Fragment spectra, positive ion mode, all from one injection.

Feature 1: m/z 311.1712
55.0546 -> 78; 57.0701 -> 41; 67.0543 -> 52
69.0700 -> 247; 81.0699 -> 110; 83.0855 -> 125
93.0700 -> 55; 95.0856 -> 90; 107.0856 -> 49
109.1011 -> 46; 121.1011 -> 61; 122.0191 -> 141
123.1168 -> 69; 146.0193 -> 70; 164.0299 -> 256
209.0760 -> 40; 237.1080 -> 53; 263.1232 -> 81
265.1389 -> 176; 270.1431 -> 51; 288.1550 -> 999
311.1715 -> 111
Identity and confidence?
By mass alone: 123.1168 C9H15+, 121.1011 C9H13+, 95.0856 C7H11+, 93.0700 C7H9+, 83.0855 C6H11+, 81.0699 C6H9+, 69.0700 C5H9+, 67.0543 C5H7+, 55.0546 C4H7+. Observed at 271 s.

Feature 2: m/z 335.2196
57.0702 -> 77 "C4H9+"; 67.0543 -> 13 "C5H7+"; 69.0698 -> 14 "C5H9+"
71.0857 -> 68 "C5H11+"; 81.0697 -> 21 "C6H9+"; 85.1012 -> 70 "C6H13+"
89.0598 -> 259; 95.0854 -> 19 "C7H11+"; 107.0702 -> 24 "C4H11O3+"
107.0854 -> 16 "C8H11+"; 109.1007 -> 11 "C8H13+"; 123.0808 -> 8
130.0861 -> 9; 133.0859 -> 114; 151.0969 -> 16 "C6H15O4+ (loss of C12H17Na)"
177.1122 -> 16; 195.1229 -> 72; 221.1521 -> 10
275.2009 -> 7; 317.2132 -> 7; 317.2479 -> 9
335.2196 -> 999 "precursor"
What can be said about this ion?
Tentative composition C18H32NaO4+. Observed at 318 s.

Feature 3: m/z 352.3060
57.0702 -> 203 "C4H9+"; 71.0855 -> 207 "C5H11+"; 80.9478 -> 14
81.0698 -> 17; 85.1011 -> 199 "C6H13+"; 89.0597 -> 999
91.0575 -> 15; 95.0856 -> 21; 107.0703 -> 83 "C4H11O3+"
109.1011 -> 13; 130.0857 -> 33; 133.0858 -> 488
151.0966 -> 93 "C6H15O4+"; 154.8747 -> 13; 177.1119 -> 77
195.1225 -> 737 "C8H19O5+ (loss of C10H23N)"; 212.8361 -> 14; 222.2154 -> 12
240.0654 -> 12; 292.1967 -> 21; 292.2304 -> 12
335.2787 -> 36
What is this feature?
Tentatively 2-[2-[2-(2-decoxyethoxy)ethoxy]ethoxy]ethanol, CCCCCCCCCCOCCOCCOCCOCCO or a related isomer (C18H38O5, [M+NH4]+). Observed at 321 s.
Candidates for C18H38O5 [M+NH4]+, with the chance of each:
- 2-[2-[2-(2-decoxyethoxy)ethoxy]ethoxy]ethanol, CCCCCCCCCCOCCOCCOCCOCCO 0.58
- 2-[2-[2-[2-(8-methylnonoxy)ethoxy]ethoxy]ethoxy]ethanol, CC(C)CCCCCCCOCCOCCOCCOCCO 0.08
- not listed 0.34

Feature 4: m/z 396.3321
55.0544 -> 20; 57.0701 -> 196 "C4H9+"; 69.0085 -> 33
69.0698 -> 17; 71.0856 -> 191 "C5H11+"; 85.1012 -> 170 "C6H13+"
87.0440 -> 22; 89.0597 -> 999 "C4H9O2+"; 99.1169 -> 22
107.0702 -> 48 "C4H11O3+"; 130.0861 -> 37; 133.0858 -> 663 "C6H13O3+"
139.0365 -> 29; 151.0967 -> 69 "C6H15O4+"; 153.0527 -> 29
177.1121 -> 110 "C8H17O4+"; 195.1217 -> 37; 209.1174 -> 23
239.1490 -> 410 "C10H23O6+ (loss of C10H23N)"; 253.1038 -> 21; 373.1685 -> 19
379.3054 -> 25
Identity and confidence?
Tentatively 2-[2-[2-[2-(2-decoxyethoxy)ethoxy]ethoxy]ethoxy]ethanol, CCCCCCCCCCOCCOCCOCCOCCOCCO or a related isomer (C20H42O6, [M+NH4]+). Observed at 325 s.
Candidates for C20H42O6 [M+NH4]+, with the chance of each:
- 2-[2-[2-[2-(2-decoxyethoxy)ethoxy]ethoxy]ethoxy]ethanol, CCCCCCCCCCOCCOCCOCCOCCOCCO 0.51
- CCCCC(C)CCCCOCCOCCOCCOCCOCCO 0.06
- CCCCCCC(C)CCOCCOCCOCCOCCOCCO 0.05
- CC(C)CCCCCCCOCCOCCOCCOCCOCCO 0.04
- CCCCCC(C)CCCOCCOCCOCCOCCOCCO 0.04
- not listed 0.30

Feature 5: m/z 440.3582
57.0702 -> 173 "C4H9+"; 71.0856 -> 166 "C5H11+"; 83.0856 -> 11
85.1012 -> 169 "C6H13+"; 87.0441 -> 19; 89.0598 -> 999 "C4H9O2+"
99.1167 -> 17; 107.0704 -> 36; 130.0864 -> 35
133.0859 -> 569 "C6H13O3+"; 141.1636 -> 18; 151.0970 -> 17
177.1122 -> 186 "C8H17O4+"; 195.1230 -> 36; 221.1396 -> 20
239.1496 -> 51 "C10H23O6+"; 283.1753 -> 237 "C12H27O7+ (loss of C10H23N)"; 283.2048 -> 15
423.3324 -> 21
Best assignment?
Tentatively CCCCCCCCCCOCCOCCOCCOCCOCCOCCO or a related isomer (C22H46O7, [M+NH4]+). Observed at 327 s.
Candidates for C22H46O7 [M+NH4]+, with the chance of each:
- CCCCCCCCCCOCCOCCOCCOCCOCCOCCO 0.63
- CC(C)CCCCCCCOCCOCCOCCOCCOCCOCCO 0.06
- not listed 0.31

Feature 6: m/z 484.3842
57.0702 -> 151 "C4H9+"; 71.0856 -> 179 "C5H11+"; 73.0649 -> 15
83.0856 -> 14; 85.1012 -> 156 "C6H13+"; 87.0442 -> 38
89.0598 -> 999 "C4H9O2+"; 99.1166 -> 13; 107.0703 -> 32
110.0601 -> 124; 117.0908 -> 16; 130.0863 -> 38
133.0859 -> 657 "C6H13O3+"; 141.1640 -> 27; 151.0975 -> 14
177.1120 -> 153 "C8H17O4+"; 195.1225 -> 12; 221.1396 -> 17
239.1486 -> 22; 283.1754 -> 25; 327.2020 -> 113 "C14H31O8+ (loss of C10H23N)"
467.3615 -> 14
Which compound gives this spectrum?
Tentatively CCCCCCCCCCOCCOCCOCCOCCOCCOCCOCCO or a related isomer (C24H50O8, [M+NH4]+). Observed at 328 s.
Candidates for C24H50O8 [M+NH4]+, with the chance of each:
- CCCCCCCCCCOCCOCCOCCOCCOCCOCCOCCO 0.67
- not listed 0.33

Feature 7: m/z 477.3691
55.0546 -> 47 "C4H7+"; 57.0704 -> 23; 67.0544 -> 22
69.0700 -> 47 "C5H9+"; 70.0652 -> 492 "C4H8N+"; 71.0493 -> 248 "C4H7O+"
72.0807 -> 19; 74.0237 -> 99 "C2H4NO2+"; 80.0495 -> 261 "C5H6N+"
83.0855 -> 44 "C6H11+"; 88.0758 -> 89 "C4H10NO+"; 97.1014 -> 40 "C7H13+"
98.0603 -> 20; 99.0442 -> 18; 112.0757 -> 85 "C6H10NO+"
114.0552 -> 28 "C5H8NO2+"; 116.0707 -> 619 "C5H10NO2+"; 134.0963 -> 24
158.0814 -> 243 "C7H12NO3+"; 380.3164 -> 140 "C23H42NO3+ (loss of C5H7NO)"; 398.3269 -> 315 "C23H44NO4+ (loss of C5H5N)"
477.3703 -> 999 "precursor"
What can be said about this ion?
Likely formula C28H49N2O4 ([M]+, ion C28H49N2O4+). Observed at 372 s.
Candidates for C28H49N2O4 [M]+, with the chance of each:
- CCCCCCCCCCCCCCCC(O)CC(=O)NC(CCC[n+]1ccccc1)C(=O)O (in silico) 0.20
- not listed 0.80

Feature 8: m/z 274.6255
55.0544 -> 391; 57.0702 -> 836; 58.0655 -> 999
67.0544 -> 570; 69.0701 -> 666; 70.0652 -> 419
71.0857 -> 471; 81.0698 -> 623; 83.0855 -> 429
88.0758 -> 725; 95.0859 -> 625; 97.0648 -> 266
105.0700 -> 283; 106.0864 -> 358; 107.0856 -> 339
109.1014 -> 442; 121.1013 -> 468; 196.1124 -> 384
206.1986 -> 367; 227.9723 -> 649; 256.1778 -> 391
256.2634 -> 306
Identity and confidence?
By mass alone: 71.0857 C5H11+, 70.0652 C4H8N+, 69.0701 C5H9+, 67.0544 C5H7+, 58.0655 C3H8N+, 57.0702 C4H9+, 55.0544 C4H7+. Observed at 379 s.

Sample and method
Sample origin: Labrenzia alba
Instrument: Q Exactive Plus
Study design: Extracts of marine coral-associated bacterial isolates grown on different media were profiled by LC-MS/MS for molecular networking. The design is a survey of isolates rather than a controlled comparison.
Preparation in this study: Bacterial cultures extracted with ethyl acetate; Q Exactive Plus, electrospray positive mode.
Method: Q Exactive Plus, positive ESI
Extract: ethyl acetate
Material: bacterial culture extract from marine coral isolate
Study: 18 Bacterial Strains 03092020
